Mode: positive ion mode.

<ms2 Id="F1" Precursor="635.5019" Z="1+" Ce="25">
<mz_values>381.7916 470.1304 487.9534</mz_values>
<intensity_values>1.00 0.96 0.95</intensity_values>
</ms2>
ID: The ion is C37H72KO5+. Another ion of the same compound would help confirm this. Some main peaks are unassigned, so the spectrum may be mixed. Retention 12.7 min.

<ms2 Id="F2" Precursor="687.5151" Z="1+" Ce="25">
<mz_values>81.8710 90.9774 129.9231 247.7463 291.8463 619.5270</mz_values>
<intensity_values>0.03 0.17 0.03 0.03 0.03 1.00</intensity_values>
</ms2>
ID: Reads as inorganic or metal-containing ion. Retention 12.7 min.

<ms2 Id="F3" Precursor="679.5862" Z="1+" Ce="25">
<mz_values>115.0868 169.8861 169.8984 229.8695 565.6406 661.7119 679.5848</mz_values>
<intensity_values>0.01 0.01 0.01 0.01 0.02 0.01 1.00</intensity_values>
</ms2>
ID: Reads as inorganic or metal-containing ion. Retention 12.6 min.

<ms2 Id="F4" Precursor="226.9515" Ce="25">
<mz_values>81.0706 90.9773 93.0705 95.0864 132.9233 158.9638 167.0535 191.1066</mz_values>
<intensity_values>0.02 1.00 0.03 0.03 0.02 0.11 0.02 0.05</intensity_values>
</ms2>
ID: Probably not a sample metabolite as such: salt cluster ion, C3HO4F3Na3+. Retention 12.6 min.

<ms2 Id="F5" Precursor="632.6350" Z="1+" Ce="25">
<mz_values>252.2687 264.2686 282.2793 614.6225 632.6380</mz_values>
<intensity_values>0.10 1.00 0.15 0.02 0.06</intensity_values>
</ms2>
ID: The ion is C42H82NO2+. Retention 12.6 min.

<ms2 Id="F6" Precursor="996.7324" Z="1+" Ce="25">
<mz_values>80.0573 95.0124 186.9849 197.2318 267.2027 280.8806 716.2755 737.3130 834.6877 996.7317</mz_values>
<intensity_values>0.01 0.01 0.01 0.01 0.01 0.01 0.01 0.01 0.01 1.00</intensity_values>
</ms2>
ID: A weak lead: Hex2Cer 42:1;O2, C54H103NO13, [M+Na]+. Retention 12.7 min.

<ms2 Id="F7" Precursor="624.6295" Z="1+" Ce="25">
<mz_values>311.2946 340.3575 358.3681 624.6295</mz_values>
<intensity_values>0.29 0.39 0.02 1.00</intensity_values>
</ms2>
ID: The ion is C40H82NO3+. Retention 12.7 min.

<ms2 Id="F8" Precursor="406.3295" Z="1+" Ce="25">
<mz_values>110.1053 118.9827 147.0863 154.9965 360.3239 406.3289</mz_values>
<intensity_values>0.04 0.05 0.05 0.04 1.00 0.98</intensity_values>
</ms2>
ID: Best ion formula, uncertain: C23H45NNaO3+. Retention 12.7 min.

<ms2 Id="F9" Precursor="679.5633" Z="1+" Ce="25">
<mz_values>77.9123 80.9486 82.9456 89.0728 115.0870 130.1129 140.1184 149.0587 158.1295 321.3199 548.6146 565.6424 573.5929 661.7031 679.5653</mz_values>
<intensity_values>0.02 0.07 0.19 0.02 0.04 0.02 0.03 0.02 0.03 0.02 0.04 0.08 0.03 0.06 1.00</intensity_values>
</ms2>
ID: Reads as inorganic or metal-containing ion. Retention 12.7 min.

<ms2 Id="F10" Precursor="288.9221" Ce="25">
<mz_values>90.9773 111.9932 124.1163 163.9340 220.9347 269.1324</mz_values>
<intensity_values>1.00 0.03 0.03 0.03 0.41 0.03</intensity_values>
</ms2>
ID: Reads as inorganic or metal-containing ion. Retention 12.7 min.

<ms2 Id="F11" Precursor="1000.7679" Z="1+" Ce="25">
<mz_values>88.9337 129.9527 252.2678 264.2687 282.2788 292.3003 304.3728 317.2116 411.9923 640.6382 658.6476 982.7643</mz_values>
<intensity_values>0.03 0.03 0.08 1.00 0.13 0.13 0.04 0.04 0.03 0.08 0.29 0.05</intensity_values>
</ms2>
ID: The ion is C56H106NO13+. Retention 12.6 min.

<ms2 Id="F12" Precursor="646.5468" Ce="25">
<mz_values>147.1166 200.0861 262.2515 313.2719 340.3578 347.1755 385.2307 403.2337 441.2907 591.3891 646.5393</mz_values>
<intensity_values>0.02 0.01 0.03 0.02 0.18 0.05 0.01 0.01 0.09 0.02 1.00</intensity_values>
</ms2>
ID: The ion is C39H74NaO5+. The selected precursor is its M+1 isotope peak. Retention 12.7 min.

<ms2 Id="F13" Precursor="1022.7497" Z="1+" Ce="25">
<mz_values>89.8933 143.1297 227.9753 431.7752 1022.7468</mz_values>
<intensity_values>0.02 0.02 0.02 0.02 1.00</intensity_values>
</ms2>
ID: The ion is C56H105NNaO13+. Another ion of the same compound would help confirm this. Retention 12.6 min.

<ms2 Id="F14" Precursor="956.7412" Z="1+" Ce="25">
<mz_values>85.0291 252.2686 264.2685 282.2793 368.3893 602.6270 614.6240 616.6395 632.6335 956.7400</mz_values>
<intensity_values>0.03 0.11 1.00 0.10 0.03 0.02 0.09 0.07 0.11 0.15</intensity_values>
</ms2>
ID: The ion is C54H102NO12+. Retention 12.6 min.

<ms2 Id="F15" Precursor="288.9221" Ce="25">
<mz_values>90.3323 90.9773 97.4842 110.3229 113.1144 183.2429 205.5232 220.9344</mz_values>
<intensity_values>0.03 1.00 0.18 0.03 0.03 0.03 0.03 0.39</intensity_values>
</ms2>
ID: Reads as inorganic or metal-containing ion. A better scan would help confirm this. Retention 12.6 min.

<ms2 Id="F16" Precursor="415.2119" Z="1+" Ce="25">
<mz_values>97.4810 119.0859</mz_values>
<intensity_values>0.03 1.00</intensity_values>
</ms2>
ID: The ion is C24H31O6+. A better scan would help confirm this. Retention 12.6 min.
Peak assignments: 119.0859 = C9H11+
Ranked candidates: Schizandrin, COc1cc2c(c(OC)c1OC)-c1c(cc(OC)c(OC)c1OC)CC(C)(O)C(C)C2 as [M+H-H2O]+, p=0.27; CCc1ccc(C2OC3COC(c4ccc(CC)cc4)OC3C(C(O)CO)O2)cc1 as [M+H]+, p=0.05; Dimethyldibenzylidene sorbitol, Cc1ccc(C2OC3COC(c4ccc(C)c(C)c4)OC3C(C(O)CO)O2)cc1C as [M+H]+, p=0.04; not listed, p=0.64

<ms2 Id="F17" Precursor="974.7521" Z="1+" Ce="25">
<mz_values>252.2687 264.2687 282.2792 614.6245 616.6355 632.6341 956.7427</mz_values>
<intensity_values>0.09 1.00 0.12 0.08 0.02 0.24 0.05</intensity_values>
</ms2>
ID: The ion is C54H104NO13+. Retention 12.6 min.

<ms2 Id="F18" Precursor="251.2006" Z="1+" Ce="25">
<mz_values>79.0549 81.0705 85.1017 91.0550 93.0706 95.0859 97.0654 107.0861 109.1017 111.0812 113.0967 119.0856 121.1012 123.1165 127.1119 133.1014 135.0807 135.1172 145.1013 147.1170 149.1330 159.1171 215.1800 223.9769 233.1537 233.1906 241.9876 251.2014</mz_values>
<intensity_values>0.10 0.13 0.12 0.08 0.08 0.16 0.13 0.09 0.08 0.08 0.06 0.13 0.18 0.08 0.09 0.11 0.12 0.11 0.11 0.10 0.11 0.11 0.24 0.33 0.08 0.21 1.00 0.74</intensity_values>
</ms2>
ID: The ion is C16H27O2+. Retention 12.7 min.
Peak assignments: 251.2014 = C16H27O2+ precursor; 233.1906 = C16H25O+; 215.1800 = C16H23+; 149.1330 = C11H17+; 147.1170 = C11H15+; 135.1172 = C10H15+; 135.0807 = C9H11O+; 133.1014 = C10H13+; 127.1119 = C8H15O+; 123.1165 = C9H15+; 121.1012 = C9H13+; 119.0856 = C9H11+; 113.0967 = C7H13O+; 111.0812 = C7H11O+; 109.1017 = C8H13+; 107.0861 = C8H11+; 97.0654 = C6H9O+; 95.0859 = C7H11+; 93.0706 = C7H9+; 91.0550 = C7H7+; 85.1017 = C6H13+; 81.0705 = C6H9+; 79.0549 = C6H7+

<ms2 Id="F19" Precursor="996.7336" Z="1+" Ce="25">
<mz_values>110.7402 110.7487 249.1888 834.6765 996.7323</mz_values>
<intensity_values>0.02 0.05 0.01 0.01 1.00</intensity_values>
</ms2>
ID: Best ion formula, uncertain: C54H103NNaO13+. A better scan would help confirm this. Retention 12.6 min.

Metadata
Sample origin: Homo sapiens
MS platform: Thermo Q Exactive Orbitrap
Strain: RCC4
Method: positive ion mode
Genotype: STBD1 knockdown (shSTBD1)
Material: renal cancer cells
Extract: methanol-chloroform lipid extraction
Medium: DMEM with 10% fetal bovine serum
Project: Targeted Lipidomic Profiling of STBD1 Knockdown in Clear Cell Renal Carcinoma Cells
